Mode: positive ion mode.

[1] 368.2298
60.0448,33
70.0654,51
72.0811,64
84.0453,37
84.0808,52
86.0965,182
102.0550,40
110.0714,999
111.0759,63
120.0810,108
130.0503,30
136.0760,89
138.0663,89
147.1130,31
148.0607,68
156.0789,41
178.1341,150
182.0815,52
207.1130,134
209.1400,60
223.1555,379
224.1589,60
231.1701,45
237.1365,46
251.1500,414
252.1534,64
[M+H]+ of C17H29N5O4; a weak lead is CC(C)CC(N)C(=O)NC(Cc1cnc[nH]1)C(=O)NC(C(=O)O)C(C)C or something close to it. Estimated probability 0.51. Elutes at 0.8 min.
Peak assignments: m/z 70.0654 C4H8N+ | m/z 72.0811 C4H10N+ | m/z 84.0808 C5H10N+ | m/z 86.0965 C5H12N+ | m/z 102.0550 C4H8NO2+ | m/z 110.0714 C5H8N3+ | m/z 120.0810 C8H10N+ | m/z 136.0760 C8H10NO+ | m/z 138.0663 C6H8N3O+ | m/z 148.0607 C5H10NO4+ | m/z 178.1341 C10H16N3+ | m/z 182.0815 C9H12NO3+ | m/z 207.1130 C11H15N2O2+ | m/z 209.1400 C10H17N4O+ | m/z 223.1555 C11H19N4O+ | m/z 231.1701 C11H23N2O3+ | m/z 251.1500 C12H19N4O2+

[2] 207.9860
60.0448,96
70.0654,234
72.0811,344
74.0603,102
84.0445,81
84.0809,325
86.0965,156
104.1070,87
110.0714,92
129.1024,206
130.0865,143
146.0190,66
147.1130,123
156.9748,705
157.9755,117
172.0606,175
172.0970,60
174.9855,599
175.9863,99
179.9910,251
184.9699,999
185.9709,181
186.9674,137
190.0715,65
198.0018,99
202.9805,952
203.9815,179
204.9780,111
Reads as inorganic or metal-containing ion. Estimated probability 0.80. Elutes at 0.3 min.

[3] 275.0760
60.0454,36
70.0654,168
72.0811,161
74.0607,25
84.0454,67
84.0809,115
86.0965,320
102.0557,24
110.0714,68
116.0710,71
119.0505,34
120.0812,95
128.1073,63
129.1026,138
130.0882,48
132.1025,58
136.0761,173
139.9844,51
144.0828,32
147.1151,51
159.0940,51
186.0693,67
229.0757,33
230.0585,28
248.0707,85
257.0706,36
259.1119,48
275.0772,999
Fragments with one fitting formula: 136.0761 C8H10NO+, 120.0812 C8H10N+, 116.0710 C5H10NO2+, 102.0557 C4H8NO2+, 84.0809 C5H10N+, 84.0454 C4H6NO+, 74.0607 C3H8NO+, 72.0811 C4H10N+, 70.0654 C4H8N+, 60.0454 C2H6NO+. Formula: undetermined. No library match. Elutes at 1.3 min.

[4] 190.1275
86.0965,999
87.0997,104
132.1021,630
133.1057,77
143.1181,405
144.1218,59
Likely formula C8H16N2O3 ([M+H]+, ion C8H17N2O3+). The selected precursor is its M+1 isotope peak. Estimated probability 0.80. Elutes at 0.7 min.

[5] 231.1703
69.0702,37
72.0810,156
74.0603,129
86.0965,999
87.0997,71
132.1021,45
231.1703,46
[M+H]+ of C11H22N2O3; a weak lead is H-Ile-Val-OH, CCC(C)C(N)C(=O)NC(C(=O)O)C(C)C or something close to it. Class: Carboxylic acids and derivatives. Estimated probability 0.51. Elutes at 0.7 min.
Peak assignments: m/z 72.0810 C4H10N+ | m/z 74.0603 C3H8NO+ | m/z 86.0965 C5H12N+ | m/z 132.1021 C6H14NO2+ | m/z 231.1703 precursor
Structure candidates for C11H22N2O3 [M+H]+, most likely first: H-Ile-Val-OH, CCC(C)C(N)C(=O)NC(C(=O)O)C(C)C, p=0.51 | Leucylvaline, CC(C)CC(N)C(=O)NC(C(=O)O)C(C)C, p=0.06 | not listed, p=0.43

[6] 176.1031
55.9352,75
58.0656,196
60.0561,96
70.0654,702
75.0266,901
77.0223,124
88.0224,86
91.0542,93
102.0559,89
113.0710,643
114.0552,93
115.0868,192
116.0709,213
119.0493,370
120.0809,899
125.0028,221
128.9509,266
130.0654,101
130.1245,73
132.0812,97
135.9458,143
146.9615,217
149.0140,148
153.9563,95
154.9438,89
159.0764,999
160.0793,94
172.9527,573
Tentatively Citrulline, NC(=O)NCCCC(N)C(=O)O (C6H13N3O3, [M+H]+). Some main peaks are unassigned, so the spectrum may be mixed. Elutes at 1.1 min.

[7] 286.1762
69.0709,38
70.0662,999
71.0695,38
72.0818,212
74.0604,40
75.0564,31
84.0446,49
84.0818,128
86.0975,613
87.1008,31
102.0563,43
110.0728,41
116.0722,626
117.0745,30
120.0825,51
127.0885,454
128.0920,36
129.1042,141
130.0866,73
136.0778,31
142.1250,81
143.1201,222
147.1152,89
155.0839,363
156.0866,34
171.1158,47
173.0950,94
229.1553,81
Likely formula C13H23N3O4 ([M+H]+, ion C13H24N3O4+). Class: Carboxylic acids and derivatives. A better scan would help confirm this. Estimated probability 0.92. Elutes at 1.5 min.
Peak assignments: m/z 70.0662 C4H8N+ | m/z 72.0818 C4H10N+ | m/z 84.0446 C4H6NO+ | m/z 84.0818 C5H10N+ | m/z 86.0975 C5H12N+ | m/z 130.0866 C6H12NO2+ | m/z 229.1553 C11H21N2O3+
Structure candidates for C13H23N3O4 [M+H]+, most likely first: Gly-Ile-Pro, CCC(C)C(NC(=O)CN)C(=O)N1CCCC1C(=O)O, p=0.41 | Gly-Leu-Pro, CC(C)CC(NC(=O)CN)C(=O)N1CCCC1C(=O)O, p=0.03 | not listed, p=0.56

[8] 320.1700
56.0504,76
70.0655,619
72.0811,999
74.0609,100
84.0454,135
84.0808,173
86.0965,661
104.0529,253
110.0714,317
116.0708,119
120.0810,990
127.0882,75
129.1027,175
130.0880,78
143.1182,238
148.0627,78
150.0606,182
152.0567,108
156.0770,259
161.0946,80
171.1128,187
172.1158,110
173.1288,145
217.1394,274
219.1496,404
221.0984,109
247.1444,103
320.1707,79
Fragments with one fitting formula: 129.1027 C6H13N2O+, 120.0810 C8H10N+, 116.0708 C5H10NO2+, 86.0965 C5H12N+, 84.0808 C5H10N+, 84.0454 C4H6NO+, 74.0609 C3H8NO+, 72.0811 C4H10N+, 70.0655 C4H8N+, 56.0504 C3H6N+. Formula: undetermined. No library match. Elutes at 1.2 min.

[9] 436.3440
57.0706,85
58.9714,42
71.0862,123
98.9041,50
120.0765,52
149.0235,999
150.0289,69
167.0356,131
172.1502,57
Likely formula C26H42O4 ([M+NH4]+, ion C26H46NO4+). Class: Benzene and substituted derivatives. Estimated probability 0.91. Elutes at 0.1 min.
Peak assignments: m/z 57.0706 C4H9+ | m/z 71.0862 C5H11+ | m/z 149.0235 C8H5O3+
Structure candidates for C26H42O4 [M+NH4]+, most likely first: Dinonyl phthalate, CCCCCCCCCOC(=O)c1ccccc1C(=O)OCCCCCCCCC, p=0.11 | Octyl decyl phthalate, CCCCCCCCCCOC(=O)c1ccccc1C(=O)OCCCCCCCC, p=0.05 | 1-O-heptyl 2-O-undecyl benzene-1,2-dicarboxylate, CCCCCCCCCCCOC(=O)c1ccccc1C(=O)OCCCCCCC, p=0.04 | bis(2-ethylheptyl) benzene-1,2-dicarboxylate, CCCCCC(CC)COC(=O)c1ccccc1C(=O)OCC(CC)CCCCC, p=0.03 | not listed, p=0.77

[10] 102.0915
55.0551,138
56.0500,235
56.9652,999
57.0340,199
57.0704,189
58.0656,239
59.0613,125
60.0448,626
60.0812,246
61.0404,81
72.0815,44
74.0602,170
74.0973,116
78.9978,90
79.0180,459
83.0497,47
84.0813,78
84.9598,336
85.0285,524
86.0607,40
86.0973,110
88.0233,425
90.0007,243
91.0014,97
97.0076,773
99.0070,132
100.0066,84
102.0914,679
Composition C5H12NO+; not identified further. Elutes at 0.1 min.

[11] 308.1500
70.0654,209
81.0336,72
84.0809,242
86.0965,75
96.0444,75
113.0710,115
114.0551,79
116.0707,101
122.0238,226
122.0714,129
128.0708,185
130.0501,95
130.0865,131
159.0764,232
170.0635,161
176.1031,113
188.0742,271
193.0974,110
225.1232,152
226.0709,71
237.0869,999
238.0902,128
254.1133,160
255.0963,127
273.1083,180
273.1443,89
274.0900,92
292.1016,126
Fragments with one fitting formula: 159.0764 C6H11N2O3+, 130.0501 C5H8NO3+, 116.0707 C5H10NO2+, 114.0551 C5H8NO2+, 113.0710 C5H9N2O+, 86.0965 C5H12N+, 84.0809 C5H10N+, 70.0654 C4H8N+. Formula: undetermined. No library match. Elutes at 0.4 min.

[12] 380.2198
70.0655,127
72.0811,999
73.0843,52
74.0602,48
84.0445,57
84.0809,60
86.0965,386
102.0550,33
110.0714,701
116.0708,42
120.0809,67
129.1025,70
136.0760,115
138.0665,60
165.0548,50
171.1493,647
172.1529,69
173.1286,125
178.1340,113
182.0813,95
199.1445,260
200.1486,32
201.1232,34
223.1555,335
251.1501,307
[M+H]+ of C19H29N3O5; a weak lead is Val-Val-Tyr, CC(C)C(N)C(=O)NC(C(=O)NC(Cc1ccc(O)cc1)C(=O)O)C(C)C or something close to it. Class: Polypeptides. Estimated probability 0.56. Elutes at 1.8 min.
Peak assignments: m/z 70.0655 C4H8N+ | m/z 72.0811 C4H10N+ | m/z 74.0602 C3H8NO+ | m/z 84.0445 C4H6NO+ | m/z 84.0809 C5H10N+ | m/z 86.0965 C5H12N+ | m/z 110.0714 C5H8N3+ | m/z 116.0708 C5H10NO2+ | m/z 120.0809 C8H10N+ | m/z 129.1025 C6H13N2O+ | m/z 136.0760 C8H10NO+ | m/z 138.0665 C6H8N3O+ | m/z 165.0548 C9H9O3+ | m/z 171.1493 C9H19N2O+ | m/z 173.1286 C8H17N2O2+ | m/z 178.1340 C10H16N3+ | m/z 182.0813 C9H12NO3+ | m/z 199.1445 C10H19N2O2+ | m/z 223.1555 C10H23O5+ | m/z 251.1501 C14H21NO3+•
Structure candidates for C19H29N3O5 [M+H]+, most likely first: Val-Val-Tyr, CC(C)C(N)C(=O)NC(C(=O)NC(Cc1ccc(O)cc1)C(=O)O)C(C)C, p=0.56 | not listed, p=0.44

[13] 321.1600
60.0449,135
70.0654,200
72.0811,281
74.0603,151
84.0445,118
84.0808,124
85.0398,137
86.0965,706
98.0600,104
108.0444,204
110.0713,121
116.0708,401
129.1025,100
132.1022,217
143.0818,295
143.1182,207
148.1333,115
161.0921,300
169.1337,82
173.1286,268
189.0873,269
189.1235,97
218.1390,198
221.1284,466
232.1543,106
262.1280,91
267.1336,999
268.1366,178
Fragments with one fitting formula: 161.0921 C6H13N2O3+, 148.1333 C7H18NO2+, 116.0708 C5H10NO2+, 86.0965 C5H12N+, 85.0398 C3H5N2O+, 84.0808 C5H10N+, 84.0445 C4H6NO+, 74.0603 C3H8NO+, 72.0811 C4H10N+, 70.0654 C4H8N+, 60.0449 C2H6NO+. Formula: undetermined. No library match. Elutes at 0.8 min.

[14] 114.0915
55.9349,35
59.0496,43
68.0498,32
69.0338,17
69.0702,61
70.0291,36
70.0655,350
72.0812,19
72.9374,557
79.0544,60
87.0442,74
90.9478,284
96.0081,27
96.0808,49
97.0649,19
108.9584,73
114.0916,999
Composition C6H12NO+; not identified further. Elutes at 1.1 min.

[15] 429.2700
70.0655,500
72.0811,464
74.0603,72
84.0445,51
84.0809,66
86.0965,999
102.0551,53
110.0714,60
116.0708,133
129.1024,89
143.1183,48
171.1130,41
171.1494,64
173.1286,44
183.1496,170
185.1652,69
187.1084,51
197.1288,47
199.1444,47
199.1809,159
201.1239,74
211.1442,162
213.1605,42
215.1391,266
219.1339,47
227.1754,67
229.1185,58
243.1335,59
Likely formula C20H36N4O6 ([M+H]+, ion C20H37N4O6+). Estimated probability 0.81. Elutes at 1.8 min.
Peak assignments: m/z 70.0655 C4H8N+ | m/z 72.0811 C4H10N+ | m/z 74.0603 C3H8NO+ | m/z 84.0445 C4H6NO+ | m/z 84.0809 C5H10N+ | m/z 86.0965 C5H12N+ | m/z 102.0551 C4H8NO2+ | m/z 110.0714 C5H8N3+ | m/z 116.0708 C5H10NO2+ | m/z 129.1024 C6H13N2O+ | m/z 143.1183 C7H15N2O+ | m/z 171.1130 C8H15N2O2+ | m/z 171.1494 C9H19N2O+ | m/z 173.1286 C8H17N2O2+ | m/z 183.1496 C10H19N2O+ | m/z 185.1652 C10H21N2O+ | m/z 187.1084 C8H15N2O3+ | m/z 197.1288 C10H17N2O2+ | m/z 199.1444 C10H19N2O2+ | m/z 199.1809 C11H23N2O+ | m/z 201.1239 C9H17N2O3+ | m/z 211.1442 C11H19N2O2+ | m/z 213.1605 C11H21N2O2+ | m/z 215.1391 C10H19N2O3+ | m/z 219.1339 C9H19N2O4+ | m/z 227.1754 C12H23N2O2+ | m/z 229.1185 C10H17N2O4+ | m/z 243.1335 C11H19N2O4+

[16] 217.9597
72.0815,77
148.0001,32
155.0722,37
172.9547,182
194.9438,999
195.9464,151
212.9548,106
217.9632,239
Reads as inorganic or metal-containing ion. Estimated probability 0.80. Elutes at 0.1 min.

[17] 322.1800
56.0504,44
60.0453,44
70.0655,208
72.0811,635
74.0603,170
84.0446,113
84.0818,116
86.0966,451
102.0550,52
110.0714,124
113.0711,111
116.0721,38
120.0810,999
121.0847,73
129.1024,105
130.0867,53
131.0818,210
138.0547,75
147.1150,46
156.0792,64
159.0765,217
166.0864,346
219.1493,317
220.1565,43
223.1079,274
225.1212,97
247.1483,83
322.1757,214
Fragments with one fitting formula: 159.0765 C6H11N2O3+, 130.0867 C6H12NO2+, 120.0810 C8H10N+, 113.0711 C5H9N2O+, 102.0550 C4H8NO2+, 86.0966 C5H12N+, 84.0818 C5H10N+, 84.0446 C4H6NO+, 74.0603 C3H8NO+, 72.0811 C4H10N+, 70.0655 C4H8N+. Candidate ion formulas, none certain: C21H24NO2+ (57% of fragment height). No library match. Elutes at 1.5 min.

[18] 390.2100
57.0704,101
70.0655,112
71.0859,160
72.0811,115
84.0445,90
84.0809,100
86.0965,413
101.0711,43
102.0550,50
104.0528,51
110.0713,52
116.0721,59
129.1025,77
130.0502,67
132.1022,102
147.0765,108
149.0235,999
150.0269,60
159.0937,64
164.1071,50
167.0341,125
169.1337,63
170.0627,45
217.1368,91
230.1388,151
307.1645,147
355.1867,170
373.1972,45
Fragments with one fitting formula: 130.0502 C5H8NO3+, 86.0965 C5H12N+, 84.0809 C5H10N+, 84.0445 C4H6NO+, 72.0811 C4H10N+, 71.0859 C5H11+, 70.0655 C4H8N+, 57.0704 C4H9+. Formula: undetermined. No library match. Elutes at 1.0 min.

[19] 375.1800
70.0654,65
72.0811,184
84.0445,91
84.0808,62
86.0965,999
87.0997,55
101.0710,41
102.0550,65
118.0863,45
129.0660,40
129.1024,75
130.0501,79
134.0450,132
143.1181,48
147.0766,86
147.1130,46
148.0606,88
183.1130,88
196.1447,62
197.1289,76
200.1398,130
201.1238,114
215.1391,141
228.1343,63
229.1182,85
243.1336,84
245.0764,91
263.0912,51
Fragments with one fitting formula: 130.0501 C5H8NO3+, 102.0550 C4H8NO2+, 86.0965 C5H12N+, 84.0808 C5H10N+, 84.0445 C4H6NO+, 72.0811 C4H10N+, 70.0654 C4H8N+. Formula: undetermined. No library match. Elutes at 0.5 min.

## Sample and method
Source: Mus musculus
Acquired on: Q Exactive
Study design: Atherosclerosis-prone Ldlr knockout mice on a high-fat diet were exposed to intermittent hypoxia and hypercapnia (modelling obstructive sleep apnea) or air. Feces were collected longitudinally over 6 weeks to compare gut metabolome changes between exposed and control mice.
Method: RPLC positive mode Q Exactive
Genotype: Ldlr knockout
Treatment: intermittent hypoxia and hypercapnia
Medium: high-fat diet
Health: obstructive sleep apnea model
Material: feces
Time: age 10.5 weeks
Title: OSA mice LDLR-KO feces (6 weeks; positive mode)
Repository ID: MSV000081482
